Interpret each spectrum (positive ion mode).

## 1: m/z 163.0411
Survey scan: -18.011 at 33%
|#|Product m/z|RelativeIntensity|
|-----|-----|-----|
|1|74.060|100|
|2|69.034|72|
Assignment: The ion is C6H11O3S+. Another ion of the same compound would help confirm this. Some main peaks are unassigned, so the spectrum may be mixed. RT 6.9 min. Energy setting: 20.

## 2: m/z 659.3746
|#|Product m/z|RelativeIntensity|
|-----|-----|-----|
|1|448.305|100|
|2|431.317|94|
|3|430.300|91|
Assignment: Tentative composition C32H55N2O12+. (p = 0.53). RT 6.9 min. Energy setting: 20.
Peak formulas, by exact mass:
  431.317 C27H43O4+
  448.305 C26H42NO5+
Ranked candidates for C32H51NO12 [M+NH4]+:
  CC(CCC(=O)NCC(=O)O)C1CCC2C3C(O)CC4CC(OC5OC(C(=O)O)C(O)C(O)C5O)CCC4(C)C3CC(O)C12C: 0.36
  not listed: 0.64

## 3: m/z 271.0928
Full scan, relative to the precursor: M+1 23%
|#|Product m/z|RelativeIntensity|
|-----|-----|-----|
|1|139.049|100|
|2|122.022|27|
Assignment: C11H15N2O6+; most likely C11H14N2O6 as [M+H]+. No structure assigned. (p = 0.97). RT 6.9 min. Energy setting: 20.
Peak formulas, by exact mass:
  122.022 C6H4NO2+
  139.049 C6H7N2O2+

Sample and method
Organism or sample type: Homo sapiens
Instrument: Bruker Impact II QqTOF
Sample: material: serum; clinical group: compensated NAFLD-related cirrhosis; method: HILIC; SeQuant ZIC-pHILIC Column; Bruker Impact II QqTOF; chromatography: HILIC; SeQuant ZIC-pHILIC Column
Study: Cirrhosis-related metabolomics study
Accession: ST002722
